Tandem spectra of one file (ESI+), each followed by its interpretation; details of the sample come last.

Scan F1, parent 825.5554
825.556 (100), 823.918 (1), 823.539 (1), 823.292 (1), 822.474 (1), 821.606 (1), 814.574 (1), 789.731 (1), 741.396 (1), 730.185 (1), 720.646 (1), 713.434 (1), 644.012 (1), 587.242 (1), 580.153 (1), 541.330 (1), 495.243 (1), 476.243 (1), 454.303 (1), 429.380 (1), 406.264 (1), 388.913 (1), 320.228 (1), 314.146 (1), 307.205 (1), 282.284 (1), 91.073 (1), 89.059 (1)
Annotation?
Tentative composition C40H82NaO15+. Another ion of the same compound would help confirm this. RT = 381 s

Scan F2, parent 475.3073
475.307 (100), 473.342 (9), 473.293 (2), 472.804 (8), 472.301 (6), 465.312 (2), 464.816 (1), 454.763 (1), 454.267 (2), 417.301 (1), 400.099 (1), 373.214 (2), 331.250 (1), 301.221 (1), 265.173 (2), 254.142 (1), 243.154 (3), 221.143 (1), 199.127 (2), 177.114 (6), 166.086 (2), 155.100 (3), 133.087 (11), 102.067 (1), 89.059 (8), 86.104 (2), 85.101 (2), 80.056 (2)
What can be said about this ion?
Low-mass fragments fit 166.086 C9H12NO2+, 89.059 C4H9O2+, 85.101 C6H13+. No formula scored well. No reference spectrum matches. RT = 380 s

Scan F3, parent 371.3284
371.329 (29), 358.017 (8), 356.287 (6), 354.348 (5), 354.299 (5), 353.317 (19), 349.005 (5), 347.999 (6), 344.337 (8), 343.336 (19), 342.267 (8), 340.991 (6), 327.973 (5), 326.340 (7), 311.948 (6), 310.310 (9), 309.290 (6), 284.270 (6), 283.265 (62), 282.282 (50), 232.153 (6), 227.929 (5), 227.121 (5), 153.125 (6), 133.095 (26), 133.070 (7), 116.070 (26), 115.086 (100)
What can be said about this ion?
Tentative composition C21H43N2O3+. A better scan would help confirm this. RT = 376 s

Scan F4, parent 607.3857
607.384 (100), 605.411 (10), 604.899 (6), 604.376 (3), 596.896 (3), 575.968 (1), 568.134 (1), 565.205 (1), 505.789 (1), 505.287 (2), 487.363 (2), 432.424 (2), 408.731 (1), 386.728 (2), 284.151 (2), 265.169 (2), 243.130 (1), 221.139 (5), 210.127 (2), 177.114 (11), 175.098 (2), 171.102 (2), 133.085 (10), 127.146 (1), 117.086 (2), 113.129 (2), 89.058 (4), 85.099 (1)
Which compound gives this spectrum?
Low-mass fragments fit 171.102 C9H15O3+, 133.085 C6H13O3+. No formula scored well. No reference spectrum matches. RT = 374 s

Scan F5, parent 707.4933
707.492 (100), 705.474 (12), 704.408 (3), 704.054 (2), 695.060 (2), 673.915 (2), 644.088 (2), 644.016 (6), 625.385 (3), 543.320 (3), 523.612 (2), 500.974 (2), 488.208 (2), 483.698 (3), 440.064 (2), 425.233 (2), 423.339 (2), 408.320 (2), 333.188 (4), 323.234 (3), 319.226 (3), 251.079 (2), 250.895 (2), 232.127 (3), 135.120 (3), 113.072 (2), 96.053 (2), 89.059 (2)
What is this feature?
Tentative composition C46H69NaO2P+. A better scan would help confirm this. RT = 379 s

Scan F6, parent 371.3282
371.328 (34, C21H43N2O3+ (precursor)), 369.267 (8), 358.185 (7), 358.006 (6), 355.725 (6), 354.321 (18), 353.313 (19), 343.333 (17, C20H43N2O2+ (loss of CO)), 327.940 (6), 326.216 (6), 313.064 (7), 311.312 (15), 310.284 (15), 309.950 (5), 297.266 (5), 288.931 (6), 284.262 (8), 283.264 (64, C18H35O2+ (loss of C3H8N2O)), 282.281 (53), 266.103 (6), 247.929 (7), 239.239 (5), 196.146 (7), 133.101 (6, C10H13+), 120.980 (6), 116.091 (11), 116.069 (26), 115.086 (100, C5H11N2O+)
Annotation?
Tentative composition C21H43N2O3+. A better scan would help confirm this. RT = 378 s

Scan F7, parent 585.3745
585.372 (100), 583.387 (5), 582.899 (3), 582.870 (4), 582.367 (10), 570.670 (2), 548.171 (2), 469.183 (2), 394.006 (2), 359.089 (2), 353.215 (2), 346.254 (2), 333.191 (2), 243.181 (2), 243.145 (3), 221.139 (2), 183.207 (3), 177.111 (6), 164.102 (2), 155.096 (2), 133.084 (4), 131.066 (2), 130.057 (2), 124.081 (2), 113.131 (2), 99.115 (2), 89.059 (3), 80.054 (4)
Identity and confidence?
Tentative composition C33H54NaO7+. A better scan would help confirm this. RT = 374 s

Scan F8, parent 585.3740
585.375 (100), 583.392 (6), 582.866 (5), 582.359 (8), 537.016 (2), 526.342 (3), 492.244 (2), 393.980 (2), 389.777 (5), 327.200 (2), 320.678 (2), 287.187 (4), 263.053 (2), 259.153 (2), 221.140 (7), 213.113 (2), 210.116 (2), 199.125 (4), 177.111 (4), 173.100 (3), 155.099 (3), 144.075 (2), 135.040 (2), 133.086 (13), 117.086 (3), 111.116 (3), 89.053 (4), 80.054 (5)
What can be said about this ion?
Tentative composition C33H54NaO7+. A better scan would help confirm this. RT = 374 s

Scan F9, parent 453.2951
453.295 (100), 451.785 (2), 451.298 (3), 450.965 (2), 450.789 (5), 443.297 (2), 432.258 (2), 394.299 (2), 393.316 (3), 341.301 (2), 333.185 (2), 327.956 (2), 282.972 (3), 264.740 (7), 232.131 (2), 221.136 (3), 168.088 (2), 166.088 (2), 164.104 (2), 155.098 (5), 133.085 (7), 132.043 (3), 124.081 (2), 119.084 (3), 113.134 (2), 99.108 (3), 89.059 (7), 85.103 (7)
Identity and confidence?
Low-mass fragments fit 168.088 C6H10N5O+, 89.059 C4H9O2+. No formula scored well. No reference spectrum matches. RT = 380 s

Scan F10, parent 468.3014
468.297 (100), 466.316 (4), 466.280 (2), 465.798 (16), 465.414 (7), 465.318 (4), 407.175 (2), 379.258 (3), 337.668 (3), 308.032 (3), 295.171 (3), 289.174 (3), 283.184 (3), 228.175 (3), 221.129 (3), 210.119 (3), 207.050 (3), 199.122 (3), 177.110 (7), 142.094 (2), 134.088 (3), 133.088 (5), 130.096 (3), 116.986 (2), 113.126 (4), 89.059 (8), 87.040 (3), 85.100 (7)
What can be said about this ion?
Low-mass fragments fit 89.059 C4H9O2+, 85.100 C6H13+. No formula scored well. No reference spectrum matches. RT = 381 s

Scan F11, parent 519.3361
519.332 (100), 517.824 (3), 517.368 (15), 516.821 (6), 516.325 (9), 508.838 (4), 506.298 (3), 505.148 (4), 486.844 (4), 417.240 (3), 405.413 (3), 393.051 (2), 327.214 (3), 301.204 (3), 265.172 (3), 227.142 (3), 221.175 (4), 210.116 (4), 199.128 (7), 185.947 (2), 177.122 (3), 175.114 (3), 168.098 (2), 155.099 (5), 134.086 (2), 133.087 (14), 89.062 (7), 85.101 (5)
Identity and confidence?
Low-mass fragments fit 85.101 C6H13+. No formula scored well. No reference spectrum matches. RT = 376 s

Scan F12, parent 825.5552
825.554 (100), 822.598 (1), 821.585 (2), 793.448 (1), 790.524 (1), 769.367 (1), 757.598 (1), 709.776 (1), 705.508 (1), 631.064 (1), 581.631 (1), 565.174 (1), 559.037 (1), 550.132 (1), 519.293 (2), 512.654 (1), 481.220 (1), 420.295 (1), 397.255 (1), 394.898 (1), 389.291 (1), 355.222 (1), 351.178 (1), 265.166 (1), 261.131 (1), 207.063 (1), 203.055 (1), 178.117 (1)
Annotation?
Tentative composition C40H82NaO15+. Another ion of the same compound would help confirm this. RT = 381 s

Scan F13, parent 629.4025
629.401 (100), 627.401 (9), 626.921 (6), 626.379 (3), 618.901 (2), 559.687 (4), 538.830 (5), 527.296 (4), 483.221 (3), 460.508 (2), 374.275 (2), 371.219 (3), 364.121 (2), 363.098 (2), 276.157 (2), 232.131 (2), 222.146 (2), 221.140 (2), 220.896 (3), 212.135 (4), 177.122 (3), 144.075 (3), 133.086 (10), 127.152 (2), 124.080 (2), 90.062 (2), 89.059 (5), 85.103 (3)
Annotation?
Tentative composition C35H58NaO8+. RT = 375 s

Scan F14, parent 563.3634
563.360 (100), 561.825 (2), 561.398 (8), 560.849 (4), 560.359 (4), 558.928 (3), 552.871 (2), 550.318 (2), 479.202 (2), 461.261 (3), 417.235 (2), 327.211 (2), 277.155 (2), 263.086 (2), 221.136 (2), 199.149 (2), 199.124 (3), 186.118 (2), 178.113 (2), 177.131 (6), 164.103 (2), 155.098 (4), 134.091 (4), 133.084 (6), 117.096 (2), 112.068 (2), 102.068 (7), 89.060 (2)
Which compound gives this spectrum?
Low-mass fragments fit 89.060 C4H9O2+. No formula scored well. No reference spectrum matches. RT = 375 s

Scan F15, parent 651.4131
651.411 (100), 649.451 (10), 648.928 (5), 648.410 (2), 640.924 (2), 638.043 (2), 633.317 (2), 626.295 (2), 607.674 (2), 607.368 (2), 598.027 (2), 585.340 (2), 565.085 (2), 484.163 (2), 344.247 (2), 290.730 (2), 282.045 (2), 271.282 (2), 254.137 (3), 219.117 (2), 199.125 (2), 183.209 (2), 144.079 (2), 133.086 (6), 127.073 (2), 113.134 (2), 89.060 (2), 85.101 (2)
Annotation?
Low-mass fragments fit 133.086 C6H13O3+, 85.101 C6H13+. No formula scored well. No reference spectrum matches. RT = 374 s

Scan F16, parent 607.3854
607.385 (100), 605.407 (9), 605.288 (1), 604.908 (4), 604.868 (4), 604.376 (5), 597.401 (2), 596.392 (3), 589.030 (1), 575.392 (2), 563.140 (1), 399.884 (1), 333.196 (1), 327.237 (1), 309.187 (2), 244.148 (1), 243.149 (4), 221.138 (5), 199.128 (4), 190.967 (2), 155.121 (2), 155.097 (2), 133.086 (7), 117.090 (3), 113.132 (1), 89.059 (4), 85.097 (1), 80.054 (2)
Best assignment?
Low-mass fragments fit 133.086 C6H13O3+, 113.132 C8H17+, 89.059 C4H9O2+. No formula scored well. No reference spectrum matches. RT = 375 s

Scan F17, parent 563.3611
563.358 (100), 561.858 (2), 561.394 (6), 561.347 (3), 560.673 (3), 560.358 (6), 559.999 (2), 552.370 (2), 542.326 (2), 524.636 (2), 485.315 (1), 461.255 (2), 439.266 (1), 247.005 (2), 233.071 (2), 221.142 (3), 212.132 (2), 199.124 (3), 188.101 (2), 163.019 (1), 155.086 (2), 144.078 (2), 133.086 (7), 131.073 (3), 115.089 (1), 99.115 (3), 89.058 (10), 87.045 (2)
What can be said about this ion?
Precursor loses C6H6 to 485.315. Low-mass fragments fit 155.086 C12H11+, 133.086 C6H13O3+. No formula scored well. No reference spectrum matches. RT = 376 s

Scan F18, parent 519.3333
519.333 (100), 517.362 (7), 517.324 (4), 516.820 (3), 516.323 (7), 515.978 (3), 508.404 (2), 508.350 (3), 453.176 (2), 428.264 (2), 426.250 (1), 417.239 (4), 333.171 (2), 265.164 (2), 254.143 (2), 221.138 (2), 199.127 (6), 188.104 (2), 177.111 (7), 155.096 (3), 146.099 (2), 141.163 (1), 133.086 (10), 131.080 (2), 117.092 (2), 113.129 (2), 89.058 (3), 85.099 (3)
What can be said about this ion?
Low-mass fragments fit 141.163 C10H21+, 133.086 C6H13O3+. No formula scored well. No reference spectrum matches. RT = 378 s

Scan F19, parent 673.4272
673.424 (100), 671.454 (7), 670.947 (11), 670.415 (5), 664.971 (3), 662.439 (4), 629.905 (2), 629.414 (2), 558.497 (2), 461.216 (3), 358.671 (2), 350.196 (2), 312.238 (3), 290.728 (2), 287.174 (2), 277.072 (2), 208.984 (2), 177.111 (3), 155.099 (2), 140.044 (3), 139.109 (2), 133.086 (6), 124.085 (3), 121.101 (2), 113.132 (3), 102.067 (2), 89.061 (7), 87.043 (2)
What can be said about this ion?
Low-mass fragments fit 133.086 C6H13O3+, 121.101 C9H13+, 113.132 C8H17+. No formula scored well. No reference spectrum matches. RT = 373 s
